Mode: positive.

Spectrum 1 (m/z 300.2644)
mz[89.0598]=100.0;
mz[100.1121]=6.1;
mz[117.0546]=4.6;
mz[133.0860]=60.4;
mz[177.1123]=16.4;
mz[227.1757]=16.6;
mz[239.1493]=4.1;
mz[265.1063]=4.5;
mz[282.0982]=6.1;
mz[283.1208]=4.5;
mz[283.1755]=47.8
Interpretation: By mass alone: 100.1121 C6H14N+, 89.0598 C4H9O2+. Eluted at 3.0 min.

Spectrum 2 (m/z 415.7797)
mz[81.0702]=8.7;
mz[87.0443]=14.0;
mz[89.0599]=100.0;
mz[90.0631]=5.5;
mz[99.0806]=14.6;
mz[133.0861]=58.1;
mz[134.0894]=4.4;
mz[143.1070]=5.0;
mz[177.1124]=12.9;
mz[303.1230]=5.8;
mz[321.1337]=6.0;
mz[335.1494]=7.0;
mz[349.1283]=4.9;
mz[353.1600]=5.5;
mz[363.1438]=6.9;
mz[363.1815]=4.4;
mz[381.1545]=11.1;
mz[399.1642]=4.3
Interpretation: By mass alone: 133.0861 C6H13O3+, 99.0806 C6H11O+, 89.0599 C4H9O2+, 87.0443 C4H7O2+, 81.0702 C6H9+. Eluted at 6.0 min.

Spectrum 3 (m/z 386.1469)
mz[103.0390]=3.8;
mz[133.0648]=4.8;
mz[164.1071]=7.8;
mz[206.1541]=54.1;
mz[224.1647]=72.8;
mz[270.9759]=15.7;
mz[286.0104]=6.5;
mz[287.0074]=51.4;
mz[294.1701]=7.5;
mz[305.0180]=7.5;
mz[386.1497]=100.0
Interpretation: By mass alone: 164.1071 C10H14NO+, 103.0390 C4H7O3+. Eluted at 8.1 min.

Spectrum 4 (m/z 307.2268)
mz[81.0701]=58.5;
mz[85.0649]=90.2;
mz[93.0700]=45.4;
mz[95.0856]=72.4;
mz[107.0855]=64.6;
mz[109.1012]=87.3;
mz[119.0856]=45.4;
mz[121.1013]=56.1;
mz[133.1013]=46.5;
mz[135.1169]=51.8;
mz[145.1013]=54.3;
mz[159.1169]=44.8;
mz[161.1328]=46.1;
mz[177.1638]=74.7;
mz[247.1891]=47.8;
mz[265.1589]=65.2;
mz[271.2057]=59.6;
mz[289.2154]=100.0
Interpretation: Mass differences fit H2O to 289.2154, 2 H2O to 271.2057. The ion is C19H31O3+. Eluted at 10.2 min.

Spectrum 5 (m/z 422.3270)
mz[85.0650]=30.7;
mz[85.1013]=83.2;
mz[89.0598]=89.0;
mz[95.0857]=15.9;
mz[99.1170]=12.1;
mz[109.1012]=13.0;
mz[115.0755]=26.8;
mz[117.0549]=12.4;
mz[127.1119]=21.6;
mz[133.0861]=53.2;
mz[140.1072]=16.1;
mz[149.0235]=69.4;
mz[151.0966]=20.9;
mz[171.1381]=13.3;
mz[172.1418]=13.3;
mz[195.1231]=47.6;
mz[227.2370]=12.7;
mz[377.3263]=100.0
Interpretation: Ion formula probably C25H44NO4+. This ion alone may not settle the call. Eluted at 11.2 min.

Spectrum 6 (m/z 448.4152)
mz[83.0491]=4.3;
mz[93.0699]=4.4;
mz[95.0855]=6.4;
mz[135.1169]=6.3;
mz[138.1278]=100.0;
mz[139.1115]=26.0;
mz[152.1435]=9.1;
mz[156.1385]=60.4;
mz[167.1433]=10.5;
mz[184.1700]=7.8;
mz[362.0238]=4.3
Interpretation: Fragments: 167.1433 C11H19O+, 156.1385 C9H18NO+, 139.1115 C9H15O+, 138.1278 C9H16N+. Ion formula probably C29H54NO2+. Eluted at 13.0 min.

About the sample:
Source given for the study: environmental samples
MS platform: Q Exactive
Study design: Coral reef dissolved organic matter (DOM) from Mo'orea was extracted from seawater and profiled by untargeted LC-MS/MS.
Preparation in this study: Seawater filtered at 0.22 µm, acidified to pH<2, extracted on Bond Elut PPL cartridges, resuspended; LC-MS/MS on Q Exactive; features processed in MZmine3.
Method: Q Exactive LC-MS/MS, PPL extract
Material: seawater DOM (PPL extract)
Setting: coral reef, Mo'orea
Data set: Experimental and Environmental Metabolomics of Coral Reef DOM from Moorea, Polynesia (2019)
